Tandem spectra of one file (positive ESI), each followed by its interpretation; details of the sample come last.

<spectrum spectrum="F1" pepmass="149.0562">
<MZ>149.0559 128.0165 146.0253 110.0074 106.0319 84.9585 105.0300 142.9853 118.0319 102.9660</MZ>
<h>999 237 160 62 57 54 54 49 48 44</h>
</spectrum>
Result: Tentative composition C7H10NaO2+. A better scan would help confirm this. RT = 0.2 min

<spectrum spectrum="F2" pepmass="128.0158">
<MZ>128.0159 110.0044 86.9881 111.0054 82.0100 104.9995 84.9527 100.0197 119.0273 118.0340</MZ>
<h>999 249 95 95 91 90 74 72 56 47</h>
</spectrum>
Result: Composition C5H6NOS+; not identified further. RT = 0.2 min

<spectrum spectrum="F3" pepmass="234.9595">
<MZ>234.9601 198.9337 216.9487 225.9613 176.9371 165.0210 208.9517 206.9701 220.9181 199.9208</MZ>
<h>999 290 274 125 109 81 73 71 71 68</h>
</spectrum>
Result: Tentative composition C7H8BrO4+. A better scan would help confirm this. RT = 0.2 min

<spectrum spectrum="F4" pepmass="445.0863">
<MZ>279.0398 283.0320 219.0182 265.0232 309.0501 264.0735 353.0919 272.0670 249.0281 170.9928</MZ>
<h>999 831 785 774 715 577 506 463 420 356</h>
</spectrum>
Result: Reads as metal adduct ion. Confidence 0.86. RT = 0.2 min

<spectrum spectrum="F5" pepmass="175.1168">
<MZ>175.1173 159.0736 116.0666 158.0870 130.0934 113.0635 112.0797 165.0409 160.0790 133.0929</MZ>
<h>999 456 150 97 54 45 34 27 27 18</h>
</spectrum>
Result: Composition C6H15N4O2+; not identified further. RT = 0.2 min

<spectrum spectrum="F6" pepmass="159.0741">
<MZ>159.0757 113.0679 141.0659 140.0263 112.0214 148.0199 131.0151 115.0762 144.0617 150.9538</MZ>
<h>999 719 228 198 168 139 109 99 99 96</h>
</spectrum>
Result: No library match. No confident formula. Precursor loses CH2O2 to 113.0679. RT = 0.2 min

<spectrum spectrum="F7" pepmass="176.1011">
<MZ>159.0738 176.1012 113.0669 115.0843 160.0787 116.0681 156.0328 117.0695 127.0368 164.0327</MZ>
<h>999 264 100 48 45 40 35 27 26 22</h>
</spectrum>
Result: Tentative composition C6H14N3O3+. A better scan would help confirm this. RT = 0.3 min

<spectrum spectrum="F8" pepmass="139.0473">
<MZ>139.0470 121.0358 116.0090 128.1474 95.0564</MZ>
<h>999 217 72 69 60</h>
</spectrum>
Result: Composition C4H8N2NaO2+; not identified further. A better scan would help confirm this. Confidence 0.97. RT = 0.3 min

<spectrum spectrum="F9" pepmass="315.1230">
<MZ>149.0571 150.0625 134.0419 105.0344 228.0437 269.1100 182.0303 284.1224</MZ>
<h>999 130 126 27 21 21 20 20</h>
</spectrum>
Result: Tentative composition C18H19O5+. A better scan would help confirm this. Much of the strong signal is not assigned to this ion. RT = 0.3 min

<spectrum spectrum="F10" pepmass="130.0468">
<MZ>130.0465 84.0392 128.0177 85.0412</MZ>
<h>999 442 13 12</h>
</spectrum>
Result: Composition C3H9NNaO3+; not identified further. A better scan would help confirm this. RT = 0.3 min

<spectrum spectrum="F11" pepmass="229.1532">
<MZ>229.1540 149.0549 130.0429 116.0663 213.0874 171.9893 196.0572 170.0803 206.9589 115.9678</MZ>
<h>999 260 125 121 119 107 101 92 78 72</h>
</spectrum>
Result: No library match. No confident formula. Precursor loses C3H9N to 170.0803. RT = 0.3 min

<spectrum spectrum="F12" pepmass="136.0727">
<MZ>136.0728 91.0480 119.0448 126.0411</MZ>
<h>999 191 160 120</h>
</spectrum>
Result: Tentative composition C6H11NNaO+. RT = 0.3 min

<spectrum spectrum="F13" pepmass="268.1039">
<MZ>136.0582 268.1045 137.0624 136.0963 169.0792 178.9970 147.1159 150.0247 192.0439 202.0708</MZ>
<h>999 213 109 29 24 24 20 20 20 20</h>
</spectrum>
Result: Likely Adenosine, Nc1ncnc2c1ncn2C1OC(CO)C(O)C1O (C10H13N5O4, [M+H]+). Confidence 0.78. RT = 0.4 min.
Possible structures for C10H13N5O4 [M+H]+ (probability): Adenosine, Nc1ncnc2c1ncn2C1OC(CO)C(O)C1O: 0.78; something else: 0.22

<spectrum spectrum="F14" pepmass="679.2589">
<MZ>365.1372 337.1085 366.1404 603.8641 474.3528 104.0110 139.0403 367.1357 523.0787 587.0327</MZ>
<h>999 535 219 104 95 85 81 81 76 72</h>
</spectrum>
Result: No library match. No confident formula. RT = 0.4 min

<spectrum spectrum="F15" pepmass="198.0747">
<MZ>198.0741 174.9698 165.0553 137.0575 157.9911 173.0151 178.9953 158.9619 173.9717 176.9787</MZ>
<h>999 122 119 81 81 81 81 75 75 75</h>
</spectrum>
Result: Composition C9H12NO4+; not identified further. A better scan would help confirm this. RT = 0.5 min

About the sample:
Source: Homo sapiens
Acquired on: maXis
Material: skin
Clinical group: healthy
Study: DrugMetabolism
